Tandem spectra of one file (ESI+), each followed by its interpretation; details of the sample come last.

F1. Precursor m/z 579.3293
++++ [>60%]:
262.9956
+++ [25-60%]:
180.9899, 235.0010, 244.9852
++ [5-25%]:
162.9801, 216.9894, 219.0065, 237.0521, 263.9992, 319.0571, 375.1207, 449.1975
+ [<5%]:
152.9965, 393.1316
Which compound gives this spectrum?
Assigned ions: 262.9956 C8H8O8P+, 244.9852 C8H6O7P+, 235.0010 C7H8O7P+, 180.9899 C4H6O6P+. Tentative composition C28H52O10P+. Observed at 496 s.

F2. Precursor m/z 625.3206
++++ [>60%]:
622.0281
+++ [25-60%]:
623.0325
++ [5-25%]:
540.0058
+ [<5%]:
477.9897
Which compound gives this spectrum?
Ion formula C30H50NaO12+; adduct and structure open. Another ion of the same compound would help confirm this. Much of the strong signal is not assigned to this ion. Observed at 352 s.

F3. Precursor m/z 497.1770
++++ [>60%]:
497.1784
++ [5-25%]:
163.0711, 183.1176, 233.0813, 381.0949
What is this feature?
Tentative composition C25H30NaO9+. This scan alone may not settle the call. Observed at 341 s.

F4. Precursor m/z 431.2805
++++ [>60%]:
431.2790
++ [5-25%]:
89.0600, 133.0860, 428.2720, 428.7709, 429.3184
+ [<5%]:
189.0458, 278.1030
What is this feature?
Fragments with one fitting formula: 133.0860 C6H13O3+, 89.0600 C4H9O2+. No formula scored well. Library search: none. Observed at 435 s.

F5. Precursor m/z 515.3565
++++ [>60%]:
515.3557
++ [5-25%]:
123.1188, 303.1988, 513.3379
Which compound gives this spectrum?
Tentative composition C26H52NaO8+. Observed at 463 s.

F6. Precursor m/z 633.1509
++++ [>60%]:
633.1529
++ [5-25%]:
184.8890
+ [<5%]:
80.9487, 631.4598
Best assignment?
Likely siloxane background ion. This scan alone may not settle the call. Observed at 547 s.

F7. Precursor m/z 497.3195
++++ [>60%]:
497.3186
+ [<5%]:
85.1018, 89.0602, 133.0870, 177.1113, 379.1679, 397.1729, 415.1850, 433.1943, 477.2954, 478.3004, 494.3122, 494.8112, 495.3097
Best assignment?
Fragments with one fitting formula: 89.0602 C4H9O2+, 85.1018 C6H13+. No formula scored well. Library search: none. Observed at 430 s.

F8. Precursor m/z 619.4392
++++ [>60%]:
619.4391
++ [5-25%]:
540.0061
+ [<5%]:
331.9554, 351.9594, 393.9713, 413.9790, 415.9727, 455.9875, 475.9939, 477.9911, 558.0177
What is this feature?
Ion formula C31H64NaO10+; adduct and structure open. Another ion of the same compound would help confirm this. Observed at 436 s.

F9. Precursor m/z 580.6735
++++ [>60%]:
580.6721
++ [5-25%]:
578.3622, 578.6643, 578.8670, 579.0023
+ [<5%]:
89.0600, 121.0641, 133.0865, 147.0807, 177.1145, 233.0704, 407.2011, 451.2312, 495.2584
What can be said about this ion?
Fragments with one fitting formula: 133.0865 C6H13O3+, 89.0600 C4H9O2+. No formula scored well. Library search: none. Observed at 414 s.

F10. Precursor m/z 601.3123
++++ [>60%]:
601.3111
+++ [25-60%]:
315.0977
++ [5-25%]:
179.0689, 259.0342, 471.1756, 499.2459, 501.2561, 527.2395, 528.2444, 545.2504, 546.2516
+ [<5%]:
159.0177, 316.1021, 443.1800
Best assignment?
Precursor loses C4H8 to 545.2504. C28H51NaO10P+; most likely C28H51O10P as [M+Na]+. No structure assigned. Observed at 496 s.

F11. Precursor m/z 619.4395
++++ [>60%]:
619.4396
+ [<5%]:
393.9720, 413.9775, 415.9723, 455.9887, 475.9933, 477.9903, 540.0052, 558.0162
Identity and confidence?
Tentative composition C31H64NaO10+. Another ion of the same compound would help confirm this. Observed at 441 s.

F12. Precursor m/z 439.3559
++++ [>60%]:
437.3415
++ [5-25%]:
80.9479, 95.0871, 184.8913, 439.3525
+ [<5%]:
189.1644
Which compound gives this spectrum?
Tentative composition C30H47O2+. This scan alone may not settle the call. Observed at 536 s.

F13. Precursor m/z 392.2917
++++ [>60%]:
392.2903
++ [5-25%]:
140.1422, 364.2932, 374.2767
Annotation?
Ion formula C22H38N3O3+; adduct and structure open. This scan alone may not settle the call. Observed at 313 s.

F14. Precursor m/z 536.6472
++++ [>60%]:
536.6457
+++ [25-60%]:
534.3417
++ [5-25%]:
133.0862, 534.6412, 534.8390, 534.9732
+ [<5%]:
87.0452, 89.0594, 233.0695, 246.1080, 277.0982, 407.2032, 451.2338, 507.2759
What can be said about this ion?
Fragments with one fitting formula: 133.0862 C6H13O3+, 89.0594 C4H9O2+. No formula scored well. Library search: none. Observed at 416 s.

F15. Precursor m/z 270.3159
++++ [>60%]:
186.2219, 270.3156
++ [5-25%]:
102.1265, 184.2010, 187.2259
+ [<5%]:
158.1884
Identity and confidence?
Ion formula C18H40N+; adduct and structure open. Likely class: Organonitrogen compounds. This scan alone may not settle the call. Observed at 358 s.

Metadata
Organism or sample type: Homo sapiens
Mass spectrometer: maXis
Method: C18 RP-UHPLC, positive, Bruker maXis Impact
Clinical group: pregnant
Material: vaginal swab
Treatment: after probiotic supplement
Dataset: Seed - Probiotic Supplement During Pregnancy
